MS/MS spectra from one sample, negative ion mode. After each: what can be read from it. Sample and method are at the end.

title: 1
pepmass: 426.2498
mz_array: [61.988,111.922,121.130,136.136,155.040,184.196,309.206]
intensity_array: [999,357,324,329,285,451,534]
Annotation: Tentative composition C22H36NO7-. Much of the strong signal is not assigned to this ion. Energy setting: 27.5.

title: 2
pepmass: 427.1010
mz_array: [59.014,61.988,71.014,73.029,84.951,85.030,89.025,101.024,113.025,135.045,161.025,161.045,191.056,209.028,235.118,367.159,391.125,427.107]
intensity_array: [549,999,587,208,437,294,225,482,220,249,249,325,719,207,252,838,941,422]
annotation: ["C2H3O2-",null,"C3H3O2-","C3H5O2-",null,"C4H5O2-","C3H5O3-","C4H5O3-","C5H5O3-","C8H7O2-","C9H5O3-","C6H9O5-","C7H11O6-",null,"C10H19O6- loss of C6H5ClO5",null,"C16H23O11- loss of HCl","C16H24ClO11- precursor"]
Annotation: Tentative composition C16H24ClO11-. Energy setting: 27.5.

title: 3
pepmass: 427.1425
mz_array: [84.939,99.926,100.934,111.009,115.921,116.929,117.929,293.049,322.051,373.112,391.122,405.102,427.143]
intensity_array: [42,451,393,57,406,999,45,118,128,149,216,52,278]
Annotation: Neutral losses: 2 H2O to 391.122, 3 H2O to 373.112. Low-mass fragments fit 111.009 C5H3O3-. Energy setting: 27.5.

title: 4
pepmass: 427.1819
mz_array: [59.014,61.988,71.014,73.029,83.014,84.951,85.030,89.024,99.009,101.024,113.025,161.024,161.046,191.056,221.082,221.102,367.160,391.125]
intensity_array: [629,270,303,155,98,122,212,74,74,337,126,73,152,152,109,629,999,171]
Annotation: The ion is C17H31O12-. Energy setting: 27.5.

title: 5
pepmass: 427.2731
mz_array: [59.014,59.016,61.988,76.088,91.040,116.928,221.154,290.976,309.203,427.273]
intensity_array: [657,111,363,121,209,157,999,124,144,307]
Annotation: Low-mass fragments fit 91.040 C3H7O3-, 76.088 C2H10N3-, 59.014 C2H3O2-. Energy setting: 27.5.

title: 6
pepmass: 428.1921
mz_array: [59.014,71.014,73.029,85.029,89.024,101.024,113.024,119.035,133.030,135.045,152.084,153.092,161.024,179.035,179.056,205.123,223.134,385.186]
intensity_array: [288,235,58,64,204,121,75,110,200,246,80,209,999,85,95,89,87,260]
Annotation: Neutral losses: HNCO to 385.186. Ranked ion formulas (unconfirmed): C20H30NO9- 0.59. Top candidate: [M-H]- of C20H31NO9. If C20H30NO9-: peaks explained: 223.134 C13H19O3-, 205.123 C13H17O2-, 179.056 C6H11O6-, 179.035 C9H7O4-, 161.024 C9H5O3-, 153.092 C9H13O2-, 135.045 C8H7O2-, 133.030 C8H5O2-, 119.035 C4H7O4-, 113.024 C5H5O3-, 101.024 C4H5O3-, 89.024 C3H5O3-, 85.029 C4H5O2-, 73.029 C3H5O2-, 71.014 C3H3O2-, 59.014 C2H3O2-. Energy setting: 27.5.

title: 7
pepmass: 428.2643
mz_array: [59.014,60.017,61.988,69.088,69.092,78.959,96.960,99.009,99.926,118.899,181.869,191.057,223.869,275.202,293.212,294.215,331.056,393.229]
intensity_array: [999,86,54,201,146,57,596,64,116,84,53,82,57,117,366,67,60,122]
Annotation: Neutral losses: H2O + NH3 to 393.229. Low-mass fragments fit 99.009 C4H3O3-, 59.014 C2H3O2-. Energy setting: 27.5.

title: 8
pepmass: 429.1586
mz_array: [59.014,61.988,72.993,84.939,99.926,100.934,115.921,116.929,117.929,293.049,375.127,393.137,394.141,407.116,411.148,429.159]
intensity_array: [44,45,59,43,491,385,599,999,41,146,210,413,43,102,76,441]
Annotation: Neutral losses: 2 H2O to 393.137, 3 H2O to 375.127. Low-mass fragments fit 72.993 C2HO3-. Energy setting: 27.5.

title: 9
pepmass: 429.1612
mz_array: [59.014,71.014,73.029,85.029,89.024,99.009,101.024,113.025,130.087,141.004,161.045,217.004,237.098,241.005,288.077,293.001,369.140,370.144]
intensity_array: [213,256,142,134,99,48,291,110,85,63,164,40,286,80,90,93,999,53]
annotation: ["C2H3O2-","C3H3O2-","C3H5O2-","C4H5O2-","C3H5O3-","C4H3O3-","C4H5O3-","C5H5O3-",null,"C2H5O7-","C6H9O5-",null,"C9H17O7- loss of C7H12O6",null,null,null,null,null]
Annotation: C16H29O13-; most likely C14H26O11 as [M+CH3COO]-. No structure assigned. Energy setting: 27.5.

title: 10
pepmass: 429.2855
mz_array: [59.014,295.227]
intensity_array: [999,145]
annotation: ["C2H3O2-","C18H31O3- loss of C5H10O4"]
Annotation: C23H41O7-; most likely C23H42O7 as [M-H]-. No structure assigned. Likely class: Fatty Acyls. Energy setting: 27.5.

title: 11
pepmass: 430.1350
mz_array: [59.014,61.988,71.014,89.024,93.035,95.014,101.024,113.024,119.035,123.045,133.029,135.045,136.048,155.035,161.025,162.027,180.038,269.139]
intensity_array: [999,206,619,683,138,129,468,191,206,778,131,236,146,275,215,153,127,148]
annotation: ["C2H3O2-",null,"C3H3O2-","C3H5O3-","C6H5O-","C5H3O2-","C4H5O3-","C5H5O3-","C4H7O4-","C7H7O2-","C8H5O2-","C8H7O2-",null,"C7H7O4-","C9H5O3-",null,null,"C14H21O5- loss of C4H3NO6"]
Annotation: Tentative composition C18H24NO11-. Energy setting: 27.5.

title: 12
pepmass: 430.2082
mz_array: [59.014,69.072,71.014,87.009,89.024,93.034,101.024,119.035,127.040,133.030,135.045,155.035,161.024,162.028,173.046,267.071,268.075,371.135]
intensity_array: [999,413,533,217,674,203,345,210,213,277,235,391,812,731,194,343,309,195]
annotation: ["C2H3O2-",null,"C3H3O2-","C3H3O3-","C3H5O3-","C6H5O-","C4H5O3-","C4H7O4-","C6H7O3-","C8H5O2-","C8H7O2-","C7H7O4-","C9H5O3-",null,"C7H9O5-",null,null,"C17H23O9- loss of C3H9N"]
Annotation: Tentative composition C20H32NO9-. Energy setting: 27.5.

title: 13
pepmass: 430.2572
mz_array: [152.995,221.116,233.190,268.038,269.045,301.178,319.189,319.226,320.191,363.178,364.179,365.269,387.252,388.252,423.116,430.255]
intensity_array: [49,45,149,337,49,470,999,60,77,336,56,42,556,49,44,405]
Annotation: Neutral losses: HNCO to 387.252. Energy setting: 27.5.

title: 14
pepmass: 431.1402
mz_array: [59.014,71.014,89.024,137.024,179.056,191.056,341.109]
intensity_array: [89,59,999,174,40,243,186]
annotation: ["C2H3O2-","C3H3O2-","C3H5O3-","C7H5O3-","C6H11O6-","C7H11O6-","C12H21O11- loss of C3H6O3"]
Annotation: Tentative composition C15H27O14-. Energy setting: 27.5.

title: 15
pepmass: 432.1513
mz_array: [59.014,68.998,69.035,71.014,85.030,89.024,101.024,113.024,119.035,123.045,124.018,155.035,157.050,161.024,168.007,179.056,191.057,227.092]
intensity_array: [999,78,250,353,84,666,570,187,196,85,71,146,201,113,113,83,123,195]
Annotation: Low-mass fragments fit 155.035 C7H7O4-, 119.035 C4H7O4-, 113.024 C5H5O3-, 101.024 C4H5O3-, 89.024 C3H5O3-, 85.030 C4H5O2-, 71.014 C3H3O2-, 69.035 C4H5O-, 59.014 C2H3O2-. Energy setting: 27.5.

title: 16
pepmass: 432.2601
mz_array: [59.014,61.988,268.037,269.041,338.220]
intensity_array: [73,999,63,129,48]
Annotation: Ranked ion formulas (unconfirmed): C21H38NO8- 0.77. If C21H38NO8-: peaks explained: 338.220 C15H32NO7-, 59.014 C2H3O2-. Energy setting: 27.5.

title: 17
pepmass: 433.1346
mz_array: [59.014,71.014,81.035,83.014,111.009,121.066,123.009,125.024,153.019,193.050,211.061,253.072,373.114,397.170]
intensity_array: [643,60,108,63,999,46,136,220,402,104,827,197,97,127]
annotation: ["C2H3O2-","C3H3O2-","C5H5O-","C4H3O2-","C5H3O3-","C8H9O-",null,"C6H5O3-","C7H5O4-","C10H9O4-","C10H11O5-","C12H13O6- loss of C6H12O6","C16H21O10- loss of C2H4O2",null]
Annotation: C18H25O12-; most likely C18H26O12 as [M-H]-. No structure assigned. Energy setting: 27.5.

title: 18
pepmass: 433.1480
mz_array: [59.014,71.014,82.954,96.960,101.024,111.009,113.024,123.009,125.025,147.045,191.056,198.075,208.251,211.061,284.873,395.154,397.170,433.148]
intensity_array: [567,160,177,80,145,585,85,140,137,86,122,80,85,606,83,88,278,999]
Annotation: Low-mass fragments fit 125.025 C6H5O3-, 111.009 C5H3O3-, 101.024 C4H5O3-, 71.014 C3H3O2-, 59.014 C2H3O2-. Energy setting: 27.5.

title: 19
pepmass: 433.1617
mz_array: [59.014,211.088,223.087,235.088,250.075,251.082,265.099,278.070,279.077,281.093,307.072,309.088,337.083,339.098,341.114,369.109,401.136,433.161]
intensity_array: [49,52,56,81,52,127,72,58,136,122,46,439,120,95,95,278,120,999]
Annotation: Neutral losses: CH4O to 401.136. Low-mass fragments fit 59.014 C2H3O2-. Energy setting: 27.5.

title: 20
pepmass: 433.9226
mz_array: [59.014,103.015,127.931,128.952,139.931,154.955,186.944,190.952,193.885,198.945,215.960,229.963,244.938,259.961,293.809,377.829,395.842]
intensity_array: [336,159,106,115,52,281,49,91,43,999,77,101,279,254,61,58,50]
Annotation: Likely inorganic or metal-containing ion. Energy setting: 27.5.

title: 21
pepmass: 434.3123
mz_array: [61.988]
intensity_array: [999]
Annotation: Tentative composition C22H44NO7-. Energy setting: 27.5.

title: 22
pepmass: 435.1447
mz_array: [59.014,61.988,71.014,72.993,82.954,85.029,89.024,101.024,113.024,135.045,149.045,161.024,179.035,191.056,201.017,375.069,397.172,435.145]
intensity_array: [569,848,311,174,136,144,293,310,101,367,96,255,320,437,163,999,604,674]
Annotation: Low-mass fragments fit 101.024 C4H5O3-, 89.024 C3H5O3-, 85.029 C4H5O2-, 72.993 C2HO3-, 71.014 C3H3O2-, 59.014 C2H3O2-. Energy setting: 27.5.

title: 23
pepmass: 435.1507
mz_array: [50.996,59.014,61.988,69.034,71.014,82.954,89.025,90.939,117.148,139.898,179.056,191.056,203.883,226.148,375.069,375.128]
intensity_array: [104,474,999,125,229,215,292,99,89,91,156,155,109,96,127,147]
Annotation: Tentative composition C18H27O12-. Energy setting: 27.5.

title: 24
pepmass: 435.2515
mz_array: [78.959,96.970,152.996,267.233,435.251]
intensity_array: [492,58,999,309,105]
annotation: ["O3P-","H2O4P-","C3H6O5P-","C17H31O2- loss of C4H9O5P","C21H40O7P- precursor"]
Annotation: Probably LPA 18:1, C21H41O7P, as [M-H]-. Energy setting: 27.5.

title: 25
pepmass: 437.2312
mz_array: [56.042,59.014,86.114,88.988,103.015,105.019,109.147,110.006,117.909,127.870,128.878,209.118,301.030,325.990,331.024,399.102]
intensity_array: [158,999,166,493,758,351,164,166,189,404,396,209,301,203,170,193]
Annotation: Low-mass fragments fit 105.019 C3H5O4-, 59.014 C2H3O2-. Energy setting: 27.5.
